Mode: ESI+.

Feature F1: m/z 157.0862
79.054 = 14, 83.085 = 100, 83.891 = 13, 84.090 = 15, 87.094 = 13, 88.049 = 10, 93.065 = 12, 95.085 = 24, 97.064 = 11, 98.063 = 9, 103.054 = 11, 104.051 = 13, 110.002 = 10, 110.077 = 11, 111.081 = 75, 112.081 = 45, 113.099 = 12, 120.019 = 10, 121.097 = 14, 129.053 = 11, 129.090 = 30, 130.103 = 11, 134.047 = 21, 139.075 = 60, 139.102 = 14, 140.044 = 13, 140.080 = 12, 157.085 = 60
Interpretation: The ion is C8H13O3+. This scan alone may not settle the call. Confidence 0.96. RT = 158 s.
Chance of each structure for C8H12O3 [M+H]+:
  5-ethyl-5-hydroxy-3,4-dimethylfuran-2-one, CCC1(O)OC(=O)C(C)=C1C (0.04)
  1,4-dimethyl-6,8-dioxabicyclo[3.2.1]octan-7-one, CC1CCC2(C)OC1OC2=O (0.04)
  4-[(E)-pent-1-enyl]-1,3-dioxolan-2-one, CCCC=CC1COC(=O)O1 (0.04)
  4-hydroxy-5-methyl-2-propyl-3(2H)-furanone, CCCC1OC(C)=C(O)C1=O (0.03)
  other (0.85)
Peak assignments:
  79.054 C6H7+ (loss of C2H6O3)
  83.085 C6H11+ (loss of C2H2O3)
  95.085 C7H11+ (loss of CH2O3)
  97.064 C6H9O+ (loss of C2H4O2)
  103.054 C8H7+ (loss of 3 H2O)
  111.081 C7H11O+ (loss of CH2O2)
  129.090 C7H13O2+ (loss of CO)
  139.075 C8H11O2+ (loss of H2O)
  157.085 precursor

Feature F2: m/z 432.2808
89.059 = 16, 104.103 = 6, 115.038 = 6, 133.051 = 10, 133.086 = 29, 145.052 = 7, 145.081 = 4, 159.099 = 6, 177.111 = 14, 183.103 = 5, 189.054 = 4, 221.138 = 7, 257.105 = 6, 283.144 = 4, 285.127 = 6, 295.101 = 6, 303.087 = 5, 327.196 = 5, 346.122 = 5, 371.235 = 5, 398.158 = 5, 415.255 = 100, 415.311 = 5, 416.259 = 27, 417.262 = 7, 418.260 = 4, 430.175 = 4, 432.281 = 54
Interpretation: Likely Nonaethylene glycol, OCCOCCOCCOCCOCCOCCOCCOCCOCCO (C18H38O10, [M+NH4]+). This scan alone may not settle the call. Confidence 0.77. RT = 158 s.
Chance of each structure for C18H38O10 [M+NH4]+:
  Nonaethylene glycol, OCCOCCOCCOCCOCCOCCOCCOCCOCCO (0.77)
  other (0.23)
Peak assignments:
  89.059 C4H9O2+
  133.086 C6H13O3+
  177.111 C8H17O4+
  183.103 C10H15O3+
  189.054 C11H9O3+
  221.138 C10H21O5+
  415.255 C18H39O10+ (loss of NH3)
  432.281 precursor

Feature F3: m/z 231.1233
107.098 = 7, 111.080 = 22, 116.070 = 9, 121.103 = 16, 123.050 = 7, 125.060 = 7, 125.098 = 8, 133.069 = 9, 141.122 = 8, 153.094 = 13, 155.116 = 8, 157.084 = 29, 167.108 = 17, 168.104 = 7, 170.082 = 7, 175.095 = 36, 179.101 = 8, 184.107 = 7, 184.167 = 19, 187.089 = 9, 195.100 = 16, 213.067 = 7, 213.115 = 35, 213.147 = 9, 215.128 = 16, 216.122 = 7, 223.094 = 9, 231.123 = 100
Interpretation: Losses from the precursor: CH2O2 + H2O to 167.108. By mass alone: 170.082 C8H12NO3+, 167.108 C10H15O2+, 125.060 C7H9O2+. RT = 158 s

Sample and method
Organism or sample type: Homo sapiens
Mass spectrometer: maXis
Preparation in this study: Swabs of body sites and surfboard extracted; C18 reversed-phase LC-MS in positive mode on a maXis QTOF.
Run details: material: skin swab: Eye; method: C18 reversed phase, positive mode, maXis
Data set: Surferbiome Ireland
Keywords: surfer, american gut
